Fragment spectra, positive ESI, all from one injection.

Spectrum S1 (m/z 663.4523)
- BIG PEAKS (>33%): 383.1359 439.1993 [C26H32O4P+] 495.2599 [C30H40O4P+] 496.2652 551.3221 [C34H48O4P+] 552.3192
- MID-SIZE PEAKS (8-33%): 251.0463 327.0736 440.2000 607.3792 608.3899
- SMALL PEAKS (<8%): 363.1718 384.1411 441.2025 497.2671 553.3221 592.5359 609.3960
-> Tentative composition C42H64O4P+. A better scan would help confirm this. Confidence 0.72. Retention 441 s.
Possible structures for C42H63O4P [M+H]+ (probability): Tris(2,4-di-tert-butylphenyl)phosphate, CC(C)(C)c1ccc(OP(=O)(Oc2ccc(C(C)(C)C)cc2C(C)(C)C)Oc2ccc(C(C)(C)C)cc2C(C)(C)C)c(C(C)(C)C)c1 0.35; tris(2,6-ditert-butylphenyl) phosphate, CC(C)(C)c1cccc(C(C)(C)C)c1OP(=O)(Oc1c(C(C)(C)C)cccc1C(C)(C)C)Oc1c(C(C)(C)C)cccc1C(C)(C)C 0.04; tris(2,3-ditert-butylphenyl) phosphate, CC(C)(C)c1cccc(OP(=O)(Oc2cccc(C(C)(C)C)c2C(C)(C)C)Oc2cccc(C(C)(C)C)c2C(C)(C)C)c1C(C)(C)C 0.03; none of these 0.58

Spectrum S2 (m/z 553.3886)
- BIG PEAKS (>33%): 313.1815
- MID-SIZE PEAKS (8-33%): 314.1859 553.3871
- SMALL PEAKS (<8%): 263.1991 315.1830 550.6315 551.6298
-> C30H58NaO5S+; most likely C30H58O5S as [M+Na]+. No structure assigned. Confidence 0.71. Retention 462 s.
Possible structures for C30H58O5S [M+Na]+ (probability): Didodecyl 3,3'-sulphinylbispropionate, CCCCCCCCCCCCOC(=O)CC[S+]([O-])CCC(=O)OCCCCCCCCCCCC 0.37; none of these 0.63

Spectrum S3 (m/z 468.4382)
- BIG PEAKS (>33%): 311.2929 [C20H39O2+] 368.3516 [C23H46NO2+]
- MID-SIZE PEAKS (8-33%): 142.1626 171.0052 303.2085 312.2993 328.3253 329.3266 369.3429 405.2881 465.2551
- SMALL PEAKS (<8%): 157.0968 158.9558 301.2139 326.3196 331.2664 413.3998 [C26H53O3+ (loss of C3H5N)] 465.1451
-> Tentatively CCCCCCCCCCCCCCCCCC(=O)OCCN1C(C)(C)CC(O)CC1(C)C or a related isomer (C29H57NO3, [M+H]+). Likely class: Fatty Acyls. Confidence 0.69. Retention 463 s.
Possible structures for C29H57NO3 [M+H]+ (probability): CCCCCCCCCCCCCCCCCC(=O)OCCN1C(C)(C)CC(O)CC1(C)C 0.69; none of these 0.31

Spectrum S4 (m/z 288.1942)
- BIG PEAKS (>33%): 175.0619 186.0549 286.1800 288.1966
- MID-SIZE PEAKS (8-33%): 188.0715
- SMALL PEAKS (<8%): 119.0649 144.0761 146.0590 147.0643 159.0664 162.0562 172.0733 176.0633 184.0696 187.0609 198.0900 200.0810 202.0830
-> Tentative composition C18H26NO2+. Retention 471 s.

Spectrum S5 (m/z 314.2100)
- BIG PEAKS (>33%): 175.0641 314.2147 [C20H28NO2+ precursor]
- MID-SIZE PEAKS (8-33%): 146.0609 [C9H8NO+] 174.0553 [C10H8NO2+] 188.0679 312.2031
- SMALL PEAKS (<8%): 158.0565 172.0817 185.0865 186.0467 198.0860 312.3502
-> Tentative composition C20H28NO2+. A better scan would help confirm this. Confidence 0.74. Retention 471 s.

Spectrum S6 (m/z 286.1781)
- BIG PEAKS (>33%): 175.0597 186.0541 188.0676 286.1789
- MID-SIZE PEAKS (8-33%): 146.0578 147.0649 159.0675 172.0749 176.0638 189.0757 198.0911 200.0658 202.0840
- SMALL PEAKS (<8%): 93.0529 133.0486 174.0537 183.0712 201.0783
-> Tentative composition C18H24NO2+. A better scan would help confirm this. Retention 475 s.

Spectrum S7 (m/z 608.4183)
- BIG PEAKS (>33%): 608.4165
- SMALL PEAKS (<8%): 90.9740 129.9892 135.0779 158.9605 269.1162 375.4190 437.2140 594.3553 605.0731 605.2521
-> Tentative composition C36H60NNaO3P+. Another ion of the same compound would help confirm this. Retention 485 s.

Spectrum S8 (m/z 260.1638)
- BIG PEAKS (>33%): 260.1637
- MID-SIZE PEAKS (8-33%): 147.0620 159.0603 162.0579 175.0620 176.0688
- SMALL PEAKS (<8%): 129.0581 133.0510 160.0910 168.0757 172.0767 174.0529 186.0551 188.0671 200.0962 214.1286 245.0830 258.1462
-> C16H22NO2+; most likely C16H21NO2 as [M+H]+. No structure assigned. Retention 492 s.

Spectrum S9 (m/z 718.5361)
- BIG PEAKS (>33%): 577.5173 [C37H69O4+]
- MID-SIZE PEAKS (8-33%): 81.0706 [C6H9+] 97.0988 99.1127 111.1190 177.1606 247.2253 [C14H31O3+] 280.2658 [C18H34NO+] 282.2794 [C18H36NO+] 313.2678 578.5244 [C33H73NO4P+]
- SMALL PEAKS (<8%): 137.1383 219.2037 239.2330 259.1622 265.2553 [C18H33O+] 339.2717 [C24H35O+] 504.4894
-> C39H77NO8P+; most likely C39H76NO8P as [M+H]+. No structure assigned. Confidence 0.93. Retention 517 s.

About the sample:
Species: Pseudomonas aeruginosa
MS platform: microTOF LC
Run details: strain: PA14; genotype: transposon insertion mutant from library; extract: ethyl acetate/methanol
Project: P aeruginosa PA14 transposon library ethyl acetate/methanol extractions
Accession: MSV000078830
